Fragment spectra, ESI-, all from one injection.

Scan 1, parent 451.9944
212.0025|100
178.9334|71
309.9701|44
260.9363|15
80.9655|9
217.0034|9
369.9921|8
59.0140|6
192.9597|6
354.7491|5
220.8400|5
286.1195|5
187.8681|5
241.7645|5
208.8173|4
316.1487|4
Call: Reads as inorganic or metal-containing ion. (p = 0.65).

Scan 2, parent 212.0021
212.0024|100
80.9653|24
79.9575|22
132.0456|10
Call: [M-H]- of C8H7NO4S; best candidate, uncertain: Indoxyl sulfate, O=S(=O)(O)Oc1c[nH]c2ccccc12. Class: Organic sulfuric acids and derivatives. (p = 0.65).
Chance of each structure for C8H7NO4S [M-H]-: Indoxyl sulfate, O=S(=O)(O)Oc1c[nH]c2ccccc12 0.65 | O=S(=O)(O)Oc1ccc2[nH]ccc2c1 (in silico) 0.03 | other 0.32
Fragment ions: 80.9653: HO3S- | 132.0456: C8H6NO- (loss of SO3) | 212.0024: C8H6NO4S- precursor

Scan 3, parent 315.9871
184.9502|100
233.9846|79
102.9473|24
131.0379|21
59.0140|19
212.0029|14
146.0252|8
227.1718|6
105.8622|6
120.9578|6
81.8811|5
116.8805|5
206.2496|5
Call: Tentatively Phosmet, COP(=S)(OC)SCN1C(=O)c2ccccc2C1=O or a related isomer (C11H12NO4PS2, [M-H]-).

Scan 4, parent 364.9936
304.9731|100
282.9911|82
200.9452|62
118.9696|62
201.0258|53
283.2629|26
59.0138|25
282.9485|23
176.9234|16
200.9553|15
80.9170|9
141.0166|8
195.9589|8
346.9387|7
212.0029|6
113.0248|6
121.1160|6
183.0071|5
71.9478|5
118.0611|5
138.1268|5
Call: Losses from the precursor: C2H4O2 to 304.9731. Formula: undetermined. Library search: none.

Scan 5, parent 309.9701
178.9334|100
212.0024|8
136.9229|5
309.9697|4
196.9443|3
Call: Reads as inorganic or metal-containing ion. (p = 0.65).

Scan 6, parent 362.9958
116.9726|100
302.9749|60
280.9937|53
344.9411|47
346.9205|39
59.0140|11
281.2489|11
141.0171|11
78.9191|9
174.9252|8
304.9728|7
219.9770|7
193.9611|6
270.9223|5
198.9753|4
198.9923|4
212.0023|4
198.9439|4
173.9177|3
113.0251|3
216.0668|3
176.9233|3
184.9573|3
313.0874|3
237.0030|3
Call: Reads as inorganic or metal-containing ion. (p = 0.65).

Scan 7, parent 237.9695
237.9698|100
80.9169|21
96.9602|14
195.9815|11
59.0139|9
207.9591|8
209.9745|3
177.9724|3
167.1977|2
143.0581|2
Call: Reads as inorganic or metal-containing ion. (p = 0.65).

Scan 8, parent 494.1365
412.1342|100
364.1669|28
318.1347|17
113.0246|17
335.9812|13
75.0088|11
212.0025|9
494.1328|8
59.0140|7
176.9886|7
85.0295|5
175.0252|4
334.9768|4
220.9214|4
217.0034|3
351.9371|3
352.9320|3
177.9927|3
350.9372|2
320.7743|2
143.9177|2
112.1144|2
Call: Formula: undetermined. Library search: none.

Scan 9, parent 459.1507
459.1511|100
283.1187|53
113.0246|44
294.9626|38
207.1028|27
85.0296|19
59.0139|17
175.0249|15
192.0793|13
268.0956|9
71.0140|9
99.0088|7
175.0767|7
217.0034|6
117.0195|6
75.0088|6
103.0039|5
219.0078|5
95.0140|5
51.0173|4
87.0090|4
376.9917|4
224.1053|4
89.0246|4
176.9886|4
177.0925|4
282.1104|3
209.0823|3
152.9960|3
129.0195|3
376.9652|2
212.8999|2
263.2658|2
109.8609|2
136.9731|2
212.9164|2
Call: C20H27O12-; most likely C20H28O12 as [M-H]-. No structure assigned. (p = 0.83).
Fragment ions: 59.0139: C2H3O2- | 71.0140: C3H3O2- | 75.0088: C2H3O3- | 85.0296: C4H5O2- | 87.0090: C3H3O3- | 89.0246: C3H5O3- | 95.0140: C5H3O2- | 99.0088: C4H3O3- | 103.0039: C3H3O4- | 113.0246: C5H5O3- | 117.0195: C4H5O4- | 129.0195: C5H5O4- | 175.0249: C6H7O6- | 175.0767: C11H11O2- | 176.9886: CH5O10- | 177.0925: C11H13O2- | 192.0793: C11H12O3-• | 207.1028: C12H15O3- | 209.0823: C11H13O4- | 268.0956: C13H16O6-• | 283.1187: C14H19O6- | 459.1511: C20H27O12- precursor

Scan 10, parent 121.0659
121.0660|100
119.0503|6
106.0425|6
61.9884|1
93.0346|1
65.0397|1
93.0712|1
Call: Ion formula C8H9O-; adduct and structure open. (p = 1.00).
Fragment ions: 65.0397: C5H5- (loss of C3H4O) | 93.0346: C6H5O- (loss of C2H4) | 93.0712: C7H9- (loss of CO) | 106.0425: C7H6O-• | 121.0660: C8H9O- precursor

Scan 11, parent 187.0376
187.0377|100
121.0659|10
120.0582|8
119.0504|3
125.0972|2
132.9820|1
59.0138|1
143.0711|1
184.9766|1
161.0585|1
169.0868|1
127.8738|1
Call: Ion formula C9H8NaO3-; adduct and structure open. This ion alone may not settle the call.

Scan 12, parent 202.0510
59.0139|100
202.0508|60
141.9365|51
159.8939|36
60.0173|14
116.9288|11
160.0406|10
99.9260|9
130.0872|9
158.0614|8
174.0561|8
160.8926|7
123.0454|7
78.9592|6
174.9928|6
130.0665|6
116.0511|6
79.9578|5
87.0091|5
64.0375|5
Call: Ion formula C11H8NO3-; adduct and structure open.

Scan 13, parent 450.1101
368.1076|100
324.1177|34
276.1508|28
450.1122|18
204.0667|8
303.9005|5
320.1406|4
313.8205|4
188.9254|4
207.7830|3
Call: Formula: undetermined. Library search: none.

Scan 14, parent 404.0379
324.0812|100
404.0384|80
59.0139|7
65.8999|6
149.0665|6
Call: C17H14N3O5S2-; most likely C17H15N3O5S2 as [M-H]-. No structure assigned. (p = 0.86).
Chance of each structure for C17H15N3O5S2 [M-H]-: CC(CC(=O)c1ccccc1)=NNc1nc2cc(OS(=O)(=O)O)ccc2s1 (in silico) 0.11 | CNc1ccc(C=CC2OC2c2nc3ccc(OS(=O)(=O)O)cc3s2)cn1 (in silico) 0.05 | CNc1ccc(C2OC2C=Cc2nc3ccc(OS(=O)(=O)O)cc3s2)cn1 (in silico) 0.03 | other 0.81
Fragment ions: 59.0139: C2H3O2- | 324.0812: C17H14N3O2S- (loss of SO3) | 404.0384: C17H14N3O5S2- precursor

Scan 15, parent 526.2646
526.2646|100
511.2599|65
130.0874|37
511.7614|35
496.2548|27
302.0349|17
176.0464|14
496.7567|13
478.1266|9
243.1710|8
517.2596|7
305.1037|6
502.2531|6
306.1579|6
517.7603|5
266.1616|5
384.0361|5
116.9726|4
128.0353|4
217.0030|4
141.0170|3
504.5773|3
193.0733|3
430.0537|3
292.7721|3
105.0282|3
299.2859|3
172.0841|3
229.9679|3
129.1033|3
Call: Losses from the precursor: CH2O to 496.2548. Formula: undetermined. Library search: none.

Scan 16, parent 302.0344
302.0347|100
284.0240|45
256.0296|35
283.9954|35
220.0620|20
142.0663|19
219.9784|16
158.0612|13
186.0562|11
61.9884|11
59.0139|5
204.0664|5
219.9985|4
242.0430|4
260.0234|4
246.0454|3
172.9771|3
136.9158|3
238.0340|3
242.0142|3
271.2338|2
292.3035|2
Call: Tentative composition C11H12NO7S-. This ion alone may not settle the call. (p = 0.60).
Fragment ions: 59.0139: C2H3O2- | 142.0663: C10H8N- | 158.0612: C10H8NO- | 172.9771: C2H5O7S- | 204.0664: C11H10NO3- (loss of H2O4S) | 220.0620: C11H10NO4- (loss of H2O3S) | 256.0296: C10H10NO5S- (loss of CH2O2) | 260.0234: C9H10NO6S- (loss of C2H2O) | 284.0240: C11H10NO6S- (loss of H2O) | 302.0347: C11H12NO7S- precursor
